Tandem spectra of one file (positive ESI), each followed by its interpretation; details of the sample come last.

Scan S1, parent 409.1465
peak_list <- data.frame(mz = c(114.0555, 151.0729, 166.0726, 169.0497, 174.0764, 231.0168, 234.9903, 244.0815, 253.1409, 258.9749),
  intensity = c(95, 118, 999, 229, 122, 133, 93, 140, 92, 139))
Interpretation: Low-mass fragments fit 114.0555 C5H8NO2+. No formula scored well. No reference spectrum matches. It comes off at 114 s.

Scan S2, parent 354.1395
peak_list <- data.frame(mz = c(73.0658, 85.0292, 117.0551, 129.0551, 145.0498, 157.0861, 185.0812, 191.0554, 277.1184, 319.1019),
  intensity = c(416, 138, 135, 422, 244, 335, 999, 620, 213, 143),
  ann = c("C4H9O+", "C4H5O2+", "C5H9O3+", "C6H9O3+", "C6H9O4+", "C8H13O3+ (C5H11NO7 lost)", "C9H13O4+ (C4H11NO6 lost)", "C7H11O6+ (C6H13NO4 lost)", NA, NA))
Interpretation: C13H24NO10+; most likely C13H20O10 as [M+NH4]+. No structure assigned. It comes off at 115 s.

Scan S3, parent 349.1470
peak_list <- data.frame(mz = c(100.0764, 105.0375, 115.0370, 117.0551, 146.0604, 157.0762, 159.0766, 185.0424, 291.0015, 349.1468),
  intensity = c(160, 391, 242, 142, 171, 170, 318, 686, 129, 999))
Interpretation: Low-mass fragments fit 159.0766 C6H11N2O3+, 157.0762 C10H9N2+, 117.0551 C5H9O3+, 100.0764 C5H10NO+. No formula scored well. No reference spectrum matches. It comes off at 115 s.

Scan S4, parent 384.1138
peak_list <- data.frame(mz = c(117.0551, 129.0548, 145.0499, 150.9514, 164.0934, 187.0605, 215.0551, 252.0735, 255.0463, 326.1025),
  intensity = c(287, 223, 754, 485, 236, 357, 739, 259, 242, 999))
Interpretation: Losses from the precursor: C5H8O4 to 252.0735. Low-mass fragments fit 164.0934 C7H10N5+, 129.0548 C6H9O3+, 117.0551 C5H9O3+. No formula scored well. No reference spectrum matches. It comes off at 113 s.

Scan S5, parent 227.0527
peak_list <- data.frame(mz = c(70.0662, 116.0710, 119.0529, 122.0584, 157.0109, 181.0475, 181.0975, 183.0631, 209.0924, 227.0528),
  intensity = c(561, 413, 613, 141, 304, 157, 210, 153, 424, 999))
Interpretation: Losses from the precursor: CO2 to 183.0631, CH2O2 to 181.0475. No formula scored well. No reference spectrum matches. It comes off at 112 s.

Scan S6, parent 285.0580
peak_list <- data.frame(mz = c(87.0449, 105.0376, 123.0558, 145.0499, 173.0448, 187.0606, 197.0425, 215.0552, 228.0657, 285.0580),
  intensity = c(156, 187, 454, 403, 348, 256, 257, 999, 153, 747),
  ann = c("C4H7O2+ (C6H7NaO6 lost)", NA, NA, "C6H9O4+ (C4H5NaO4 lost)", "C7H9O5+ (C3H5NaO3 lost)", "C8H11O5+ (C2H3NaO3 lost)", "C7H10NaO5+ (C3H4O3 lost)", "C9H11O6+ (CH3NaO2 lost)", NA, "C10H14NaO8+ (precursor)"))
Interpretation: Best ion formula, uncertain: C10H14NaO8+. This ion alone may not settle the call. It comes off at 113 s.

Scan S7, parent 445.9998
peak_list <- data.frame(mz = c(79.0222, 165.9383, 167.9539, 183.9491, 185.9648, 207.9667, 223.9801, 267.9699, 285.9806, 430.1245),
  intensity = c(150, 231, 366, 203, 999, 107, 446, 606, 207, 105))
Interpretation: Likely inorganic or metal-containing ion. It comes off at 113 s.

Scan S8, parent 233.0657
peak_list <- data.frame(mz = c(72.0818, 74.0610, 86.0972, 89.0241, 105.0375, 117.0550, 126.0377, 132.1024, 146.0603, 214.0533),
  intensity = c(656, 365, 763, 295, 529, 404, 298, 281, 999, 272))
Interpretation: Low-mass fragments fit 117.0550 C5H9O3+, 89.0241 C3H5O3+. No formula scored well. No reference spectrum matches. It comes off at 117 s.

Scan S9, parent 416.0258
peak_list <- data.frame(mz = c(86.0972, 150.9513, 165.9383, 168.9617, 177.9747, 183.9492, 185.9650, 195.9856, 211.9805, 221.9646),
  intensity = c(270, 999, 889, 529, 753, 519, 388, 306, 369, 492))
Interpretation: Likely inorganic or metal-containing ion. It comes off at 118 s.

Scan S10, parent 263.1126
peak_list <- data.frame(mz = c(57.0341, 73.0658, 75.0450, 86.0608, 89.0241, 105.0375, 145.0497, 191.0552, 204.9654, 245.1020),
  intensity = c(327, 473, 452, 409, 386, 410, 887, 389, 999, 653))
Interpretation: Losses from the precursor: H2O to 245.1020. Low-mass fragments fit 89.0241 C3H5O3+, 86.0608 C4H8NO+, 75.0450 C3H7O2+, 73.0658 C4H9O+, 57.0341 C3H5O+. No formula scored well. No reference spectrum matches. It comes off at 114 s.

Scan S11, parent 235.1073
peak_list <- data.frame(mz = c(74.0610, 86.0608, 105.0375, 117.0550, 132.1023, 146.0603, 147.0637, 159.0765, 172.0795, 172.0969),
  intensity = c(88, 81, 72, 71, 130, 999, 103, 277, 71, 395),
  ann = c("C3H8NO+ (C9H7NO2 lost)", "C4H8NO+ (C8H7NO2 lost)", NA, "C5H9O3+ (C7H6N2 lost)", NA, "C9H8NO+ (C3H7NO2 lost)", NA, "C6H11N2O3+ (C6H4 lost)", NA, NA))
Interpretation: C12H15N2O3+; most likely C12H14N2O3 as [M+H]+. No structure assigned. It comes off at 116 s.
Candidates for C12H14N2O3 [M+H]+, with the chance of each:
  NCCOC(=O)Cc1c[nH]c2ccc(O)cc12 (in silico) (0.13)
  2-amino-4-(5-hydroxy-1H-indol-3-yl)butanoic acid, NC(CCc1c[nH]c2ccc(O)cc12)C(=O)O (0.10)
  O=C(Cc1c[nH]c2ccc(O)cc12)NCCO (in silico) (0.03)
  other (0.74)

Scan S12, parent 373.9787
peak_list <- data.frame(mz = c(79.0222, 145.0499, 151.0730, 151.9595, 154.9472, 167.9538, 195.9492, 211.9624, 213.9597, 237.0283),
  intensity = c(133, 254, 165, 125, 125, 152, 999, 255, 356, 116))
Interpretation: Likely inorganic or metal-containing ion. It comes off at 113 s.

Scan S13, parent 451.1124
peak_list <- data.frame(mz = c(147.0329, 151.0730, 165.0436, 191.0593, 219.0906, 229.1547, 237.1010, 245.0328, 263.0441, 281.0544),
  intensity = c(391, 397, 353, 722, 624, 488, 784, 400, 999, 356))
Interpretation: No formula scored well. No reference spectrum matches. It comes off at 117 s.

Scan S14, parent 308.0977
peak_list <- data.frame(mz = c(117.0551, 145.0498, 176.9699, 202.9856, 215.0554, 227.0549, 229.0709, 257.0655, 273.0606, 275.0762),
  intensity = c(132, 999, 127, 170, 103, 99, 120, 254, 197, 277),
  ann = c("C5H9O3+ (C6H9NO6 lost)", "C6H9O4+ (C5H9NO5 lost)", NA, NA, "C9H11O6+ (C2H7NO3 lost)", "C10H11O6+ (CH7NO3 lost)", "C10H13O6+ (CH5NO3 lost)", NA, "C11H13O8+ (H2O + NH3 lost)", NA))
Interpretation: Best ion formula, uncertain: C11H18NO9+. It comes off at 112 s.

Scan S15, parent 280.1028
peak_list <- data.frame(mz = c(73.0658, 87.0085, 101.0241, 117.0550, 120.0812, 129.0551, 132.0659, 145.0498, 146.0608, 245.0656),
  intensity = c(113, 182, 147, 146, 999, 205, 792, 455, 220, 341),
  ann = c("C4H9O+", "C3H3O3+ (C7H15NO5 lost)", "C4H5O3+ (C6H13NO5 lost)", "C5H9O3+ (C5H9NO5 lost)", "C8H10N+ (C2H8O8 lost)", "C6H9O3+ (C4H9NO5 lost)", "C5H10NO3+ (C5H8O5 lost)", "C6H9O4+ (C4H9NO4 lost)", "C9H8NO+ (CH10O7 lost)", "C10H13O7+ (H2O + NH3 lost)"))
Interpretation: Best ion formula, uncertain: C10H18NO8+. It comes off at 116 s.

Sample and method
Species: Fusarium fujikuroi
MS platform: Q Exactive
Run details: treatment: conditioned medium of R. solanacearum GMI1000 (ralsolamycin producer); medium: high-nitrogen ICI medium (60 mM NH4NO3); material: culture extract
Study: Fusarium
Keywords: Co-Culture 10% ICI 100% ICI
